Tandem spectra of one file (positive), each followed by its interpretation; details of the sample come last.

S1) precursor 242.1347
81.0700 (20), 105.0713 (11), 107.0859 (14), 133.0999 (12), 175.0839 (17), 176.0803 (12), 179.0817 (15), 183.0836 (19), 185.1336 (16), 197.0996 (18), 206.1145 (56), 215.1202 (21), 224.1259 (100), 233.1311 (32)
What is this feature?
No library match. Formula: undetermined. Precursor loses 2 H2O to 206.1145. Retention 294 s.

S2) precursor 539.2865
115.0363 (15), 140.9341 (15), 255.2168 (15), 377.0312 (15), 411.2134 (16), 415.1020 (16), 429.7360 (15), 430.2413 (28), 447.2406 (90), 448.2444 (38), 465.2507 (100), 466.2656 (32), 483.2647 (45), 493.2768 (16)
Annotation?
Tentative composition C29H39N4O6+. Retention 297 s.

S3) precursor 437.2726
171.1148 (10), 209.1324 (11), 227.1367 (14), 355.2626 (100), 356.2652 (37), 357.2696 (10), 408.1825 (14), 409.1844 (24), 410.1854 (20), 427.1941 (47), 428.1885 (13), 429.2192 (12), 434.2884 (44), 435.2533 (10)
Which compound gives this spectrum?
Tentative composition C25H41O4S+. A better scan would help confirm this. Some main peaks are unassigned, so the spectrum may be mixed. Retention 293 s.

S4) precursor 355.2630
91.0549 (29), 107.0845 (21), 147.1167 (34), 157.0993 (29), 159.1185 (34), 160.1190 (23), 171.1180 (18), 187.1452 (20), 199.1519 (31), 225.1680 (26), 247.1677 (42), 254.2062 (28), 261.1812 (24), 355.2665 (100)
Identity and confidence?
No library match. Formula: undetermined. Low-mass fragments fit 147.1167 C11H15+, 91.0549 C7H7+. Commonly read as 91.0549 (benzyl or tropylium), though other structures fit. Retention 288 s.

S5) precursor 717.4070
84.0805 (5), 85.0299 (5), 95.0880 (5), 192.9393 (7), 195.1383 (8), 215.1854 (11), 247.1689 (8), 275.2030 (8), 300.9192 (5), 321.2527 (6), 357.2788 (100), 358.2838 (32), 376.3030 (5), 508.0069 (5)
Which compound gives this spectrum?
The ion is C36H61O14+. A better scan would help confirm this. Retention 279 s.

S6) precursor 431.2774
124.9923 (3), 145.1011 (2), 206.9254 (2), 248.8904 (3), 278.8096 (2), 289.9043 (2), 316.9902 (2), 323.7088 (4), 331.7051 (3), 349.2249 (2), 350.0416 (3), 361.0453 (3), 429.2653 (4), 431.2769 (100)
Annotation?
The ion is C24H40NaO5+. A better scan would help confirm this. Retention 288 s.

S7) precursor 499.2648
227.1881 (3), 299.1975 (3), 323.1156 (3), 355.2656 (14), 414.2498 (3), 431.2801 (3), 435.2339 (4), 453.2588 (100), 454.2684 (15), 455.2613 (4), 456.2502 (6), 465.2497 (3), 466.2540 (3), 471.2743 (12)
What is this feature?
Tentative composition C27H40NaO7+. A better scan would help confirm this. Retention 295 s.

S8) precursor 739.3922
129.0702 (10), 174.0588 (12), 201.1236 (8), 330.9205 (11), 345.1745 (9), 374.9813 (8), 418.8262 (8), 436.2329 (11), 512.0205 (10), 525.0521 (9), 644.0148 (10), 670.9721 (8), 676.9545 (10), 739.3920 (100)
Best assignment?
Tentative composition C36H60NaO14+. This ion alone may not settle the call. Retention 279 s.

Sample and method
Sample origin: Lactobacillus gasseri
MS platform: maXis
Extract: methanol
Method: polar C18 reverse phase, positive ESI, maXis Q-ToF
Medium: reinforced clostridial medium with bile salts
Strain: Lactobacillus gasseri EX336960VC15
Material: bacterial culture
Time: 72 h anaerobic incubation
Data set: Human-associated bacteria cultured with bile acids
